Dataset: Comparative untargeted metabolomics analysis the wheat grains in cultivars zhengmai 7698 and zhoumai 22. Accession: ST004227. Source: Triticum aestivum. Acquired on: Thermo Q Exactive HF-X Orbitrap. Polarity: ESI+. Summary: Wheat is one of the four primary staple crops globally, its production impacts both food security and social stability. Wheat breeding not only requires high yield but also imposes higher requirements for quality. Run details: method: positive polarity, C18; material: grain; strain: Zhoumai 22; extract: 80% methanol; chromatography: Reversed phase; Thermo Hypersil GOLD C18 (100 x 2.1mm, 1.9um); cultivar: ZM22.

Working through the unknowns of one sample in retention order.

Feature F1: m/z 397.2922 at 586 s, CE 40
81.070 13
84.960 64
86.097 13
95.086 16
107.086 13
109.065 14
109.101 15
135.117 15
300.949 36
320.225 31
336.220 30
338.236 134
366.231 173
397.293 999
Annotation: Fragments with one fitting formula: 135.117 C10H15+, 109.101 C8H13+, 109.065 C7H9O+, 107.086 C8H11+, 95.086 C7H11+, 86.097 C5H12N+, 81.070 C6H9+.

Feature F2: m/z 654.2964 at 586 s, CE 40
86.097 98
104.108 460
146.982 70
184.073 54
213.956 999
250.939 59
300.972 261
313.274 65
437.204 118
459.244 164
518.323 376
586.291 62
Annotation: Fragments with one fitting formula: 104.108 C5H14NO+, 86.097 C5H12N+. Possible markers: 104.108 (choline).

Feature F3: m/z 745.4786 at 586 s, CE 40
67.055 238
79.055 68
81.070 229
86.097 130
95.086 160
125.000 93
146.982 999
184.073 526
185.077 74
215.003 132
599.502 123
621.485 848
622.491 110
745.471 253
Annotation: Fragments with one fitting formula: 95.086 C7H11+, 86.097 C5H12N+, 81.070 C6H9+, 79.055 C6H7+, 67.055 C5H7+.

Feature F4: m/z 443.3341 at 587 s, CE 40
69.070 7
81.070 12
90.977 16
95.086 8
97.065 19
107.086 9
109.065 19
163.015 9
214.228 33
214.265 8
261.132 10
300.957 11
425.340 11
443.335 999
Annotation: Fragments with one fitting formula: 109.065 C7H9O+, 107.086 C8H11+, 97.065 C6H9O+, 95.086 C7H11+, 81.070 C6H9+, 69.070 C5H9+.

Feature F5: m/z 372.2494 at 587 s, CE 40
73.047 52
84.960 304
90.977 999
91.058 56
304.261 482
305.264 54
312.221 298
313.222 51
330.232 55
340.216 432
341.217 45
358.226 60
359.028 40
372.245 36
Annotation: Best ion formula, uncertain: C18H34N3O5+. The call may need more than this one scan. Some main peaks are unassigned, so the spectrum may be mixed.

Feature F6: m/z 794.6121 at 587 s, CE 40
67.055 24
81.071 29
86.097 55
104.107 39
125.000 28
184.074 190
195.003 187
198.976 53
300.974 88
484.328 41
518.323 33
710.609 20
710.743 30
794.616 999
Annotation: Fragments with one fitting formula: 104.107 C5H14NO+, 86.097 C5H12N+, 81.071 C6H9+, 67.055 C5H7+. Possible markers: 104.107 (choline).

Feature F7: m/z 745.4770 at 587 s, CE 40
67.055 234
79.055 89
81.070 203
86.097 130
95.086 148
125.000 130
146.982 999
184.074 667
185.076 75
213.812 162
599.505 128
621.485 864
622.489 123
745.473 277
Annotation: Fragments with one fitting formula: 95.086 C7H11+, 86.097 C5H12N+, 81.070 C6H9+, 79.055 C6H7+, 67.055 C5H7+.

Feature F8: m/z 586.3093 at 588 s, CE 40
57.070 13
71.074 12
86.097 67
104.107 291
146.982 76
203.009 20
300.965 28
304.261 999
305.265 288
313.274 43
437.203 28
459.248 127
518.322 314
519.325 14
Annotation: Fragments with one fitting formula: 104.107 C5H14NO+, 86.097 C5H12N+. Possible markers: 104.107 (choline). The spectrum may be mixed.

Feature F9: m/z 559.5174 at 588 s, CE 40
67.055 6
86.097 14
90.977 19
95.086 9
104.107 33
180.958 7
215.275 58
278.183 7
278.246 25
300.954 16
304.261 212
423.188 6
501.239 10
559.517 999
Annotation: Best ion formula, uncertain: C34H68N2NaO2+. Another ion of the same compound would help confirm this. Confidence 0.81.
Peak formulas, by exact mass: m/z 86.097 C5H12N+ | m/z 95.086 C7H11+ | m/z 104.107 C5H14NO+ | m/z 278.246 C16H33NNaO+ | m/z 304.261 C18H35NNaO+ | m/z 559.517 C34H68N2NaO2+ precursor

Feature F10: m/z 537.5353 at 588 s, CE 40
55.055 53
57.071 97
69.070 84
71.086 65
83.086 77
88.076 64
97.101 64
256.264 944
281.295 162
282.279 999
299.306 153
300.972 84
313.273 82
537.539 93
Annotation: Ion C34H69N2O2+, likely [M+H]+ of C34H68N2O2; structure open. Class: Fatty Acyls. Confidence 0.86.
Peak formulas, by exact mass: m/z 55.055 C4H7+ | m/z 57.071 C4H9+ | m/z 69.070 C5H9+ | m/z 71.086 C5H11+ | m/z 83.086 C6H11+ | m/z 88.076 C4H10NO+ | m/z 97.101 C7H13+ | m/z 256.264 C16H34NO+ | m/z 281.295 C18H37N2+ | m/z 282.279 C18H36NO+ | m/z 299.306 C18H39N2O+ | m/z 537.539 C34H69N2O2+ precursor
Chance of each structure for C34H65NO2 [M+NH4]+: N-hexadecanoyloctadec-9-enamide, CCCCCCCCC=CCCCCCCCC(=O)NC(=O)CCCCCCCCCCCCCCC (15%) | other (85%)

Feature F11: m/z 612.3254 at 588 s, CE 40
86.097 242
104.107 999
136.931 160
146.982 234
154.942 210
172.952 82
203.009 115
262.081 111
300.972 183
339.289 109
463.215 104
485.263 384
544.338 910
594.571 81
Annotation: Fragments with one fitting formula: 104.107 C5H14NO+, 86.097 C5H12N+. Possible markers: 104.107 (choline), 86.097 (leucine or isoleucine immonium).

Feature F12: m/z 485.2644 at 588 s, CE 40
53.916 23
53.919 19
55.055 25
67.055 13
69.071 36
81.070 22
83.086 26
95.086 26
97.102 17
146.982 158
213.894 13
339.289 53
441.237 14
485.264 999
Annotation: Best ion formula, uncertain: C23H43NaO7P+. Confidence 0.61.
Peak formulas, by exact mass: m/z 55.055 C4H7+ | m/z 67.055 C5H7+ | m/z 69.071 C5H9+ | m/z 81.070 C6H9+ | m/z 83.086 C6H11+ | m/z 95.086 C7H11+ | m/z 97.102 C7H13+ | m/z 146.982 C2H5NaO4P+ | m/z 485.264 C23H43NaO7P+ precursor
Chance of each structure for C23H43O7P [M+Na]+: CCCCCCCCC=CCCCCCCCC(=O)OCC(O)COP1(=O)OCCO1 (in silico) (13%) | other (87%)

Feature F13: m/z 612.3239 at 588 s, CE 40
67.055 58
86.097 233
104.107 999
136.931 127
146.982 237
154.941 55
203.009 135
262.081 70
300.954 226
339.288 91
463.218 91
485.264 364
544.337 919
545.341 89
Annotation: Fragments with one fitting formula: 104.107 C5H14NO+, 86.097 C5H12N+, 67.055 C5H7+. Possible markers: 104.107 (choline), 86.097 (leucine or isoleucine immonium).

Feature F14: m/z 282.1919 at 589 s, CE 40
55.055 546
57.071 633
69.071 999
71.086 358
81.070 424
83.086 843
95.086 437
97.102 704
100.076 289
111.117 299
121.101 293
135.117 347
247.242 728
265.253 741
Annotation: Fragments with one fitting formula: 81.070 C6H9+, 71.086 C5H11+, 69.071 C5H9+, 57.071 C4H9+, 55.055 C4H7+. The spectrum may be mixed.

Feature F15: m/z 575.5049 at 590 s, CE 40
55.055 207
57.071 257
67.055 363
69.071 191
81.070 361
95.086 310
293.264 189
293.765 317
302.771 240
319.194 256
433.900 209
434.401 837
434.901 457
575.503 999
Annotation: Fragments with one fitting formula: 95.086 C7H11+, 81.070 C6H9+, 69.071 C5H9+, 67.055 C5H7+, 57.071 C4H9+, 55.055 C4H7+. The spectrum may be mixed.
